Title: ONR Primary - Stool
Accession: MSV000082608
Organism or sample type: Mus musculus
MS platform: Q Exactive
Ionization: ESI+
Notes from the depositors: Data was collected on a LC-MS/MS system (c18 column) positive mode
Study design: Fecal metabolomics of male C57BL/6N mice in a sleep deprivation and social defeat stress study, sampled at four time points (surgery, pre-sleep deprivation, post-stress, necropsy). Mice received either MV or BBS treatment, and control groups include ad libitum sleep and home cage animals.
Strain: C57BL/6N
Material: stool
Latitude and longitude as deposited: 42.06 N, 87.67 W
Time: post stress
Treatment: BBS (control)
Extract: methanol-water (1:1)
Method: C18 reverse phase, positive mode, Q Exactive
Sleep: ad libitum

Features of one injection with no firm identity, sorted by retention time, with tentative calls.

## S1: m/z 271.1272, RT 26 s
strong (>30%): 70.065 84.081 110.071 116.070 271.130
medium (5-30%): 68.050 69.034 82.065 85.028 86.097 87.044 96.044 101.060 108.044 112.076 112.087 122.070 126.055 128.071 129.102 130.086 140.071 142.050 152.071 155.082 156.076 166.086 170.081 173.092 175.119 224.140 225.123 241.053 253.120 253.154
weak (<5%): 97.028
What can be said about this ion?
Losses from the precursor: CH2O2 to 225.123. By mass alone: 152.071 C8H10NO2+, 116.070 C5H10NO2+, 110.071 C5H8N3+, 84.081 C5H10N+, 70.065 C4H8N+. Commonly read as 110.071 (histidine immonium), 84.081 (lysine or pipecolate immonium), 70.065 (proline immonium), though other structures fit.

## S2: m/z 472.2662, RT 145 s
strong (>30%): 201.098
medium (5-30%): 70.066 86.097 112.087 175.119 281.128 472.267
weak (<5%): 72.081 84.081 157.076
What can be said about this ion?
By mass alone: 86.097 C5H12N+, 70.066 C4H8N+. Commonly read as 70.066 (proline immonium), though other structures fit.

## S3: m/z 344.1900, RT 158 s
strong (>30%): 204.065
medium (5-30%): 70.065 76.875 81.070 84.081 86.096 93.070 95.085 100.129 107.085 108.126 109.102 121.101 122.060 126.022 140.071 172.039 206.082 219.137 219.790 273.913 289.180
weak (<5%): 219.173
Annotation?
By mass alone: 140.071 C7H10NO2+, 107.085 C8H11+, 95.085 C7H11+, 86.096 C5H12N+, 84.081 C5H10N+. Commonly read as 84.081 (lysine or pipecolate immonium), though other structures fit.

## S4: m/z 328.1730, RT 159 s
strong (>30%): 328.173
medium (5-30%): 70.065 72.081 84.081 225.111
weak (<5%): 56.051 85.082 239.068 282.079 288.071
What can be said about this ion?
Best ion formula, uncertain: C14H27NNaO6+. Another ion of the same compound would help confirm this.

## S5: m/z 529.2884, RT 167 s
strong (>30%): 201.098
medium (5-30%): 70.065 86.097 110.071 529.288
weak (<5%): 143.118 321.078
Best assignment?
By mass alone: 110.071 C5H8N3+, 86.097 C5H12N+, 70.065 C4H8N+.

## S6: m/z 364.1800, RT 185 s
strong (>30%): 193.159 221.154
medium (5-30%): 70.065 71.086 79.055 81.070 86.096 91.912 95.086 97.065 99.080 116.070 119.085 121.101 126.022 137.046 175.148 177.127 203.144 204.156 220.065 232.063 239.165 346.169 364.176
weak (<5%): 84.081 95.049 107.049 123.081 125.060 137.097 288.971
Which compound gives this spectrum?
Losses from the precursor: H2O to 346.169. C16H30NO6S+; most likely C16H29NO6S as [M+H]+. No structure assigned. Likely class: Fatty Acyls.
Ranked candidates for C16H29NO6S [M+H]+: CCCCCC(=O)CCC(=O)CCCCC(=O)NCCS(=O)(=O)O (in silico) 0.15; CCCCCC(=O)CCCC(=O)CCCC(=O)NCCS(=O)(=O)O (in silico) 0.03; not listed 0.82

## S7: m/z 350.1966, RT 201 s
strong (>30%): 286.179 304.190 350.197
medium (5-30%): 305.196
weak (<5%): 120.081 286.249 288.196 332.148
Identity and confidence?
C19H28NO5+; most likely C19H27NO5 as [M+H]+. No structure assigned.

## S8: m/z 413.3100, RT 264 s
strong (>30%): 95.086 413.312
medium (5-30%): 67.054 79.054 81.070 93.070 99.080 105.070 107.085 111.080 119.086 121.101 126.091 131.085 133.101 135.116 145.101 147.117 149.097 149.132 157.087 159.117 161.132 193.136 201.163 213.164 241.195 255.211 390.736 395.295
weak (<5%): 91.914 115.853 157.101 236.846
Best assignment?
By mass alone: 159.117 C12H15+, 145.101 C11H13+, 133.101 C10H13+, 95.086 C7H11+, 81.070 C6H9+.

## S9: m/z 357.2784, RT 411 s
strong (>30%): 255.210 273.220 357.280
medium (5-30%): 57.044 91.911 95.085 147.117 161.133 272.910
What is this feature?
Composition C24H37O2+; not identified further.

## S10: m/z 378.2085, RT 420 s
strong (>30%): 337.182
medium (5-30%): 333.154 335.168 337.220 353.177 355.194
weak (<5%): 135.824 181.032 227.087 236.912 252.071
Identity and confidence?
Tentative formulas, best first: C21H32NO3S+ (score 0.26, explains 44%).
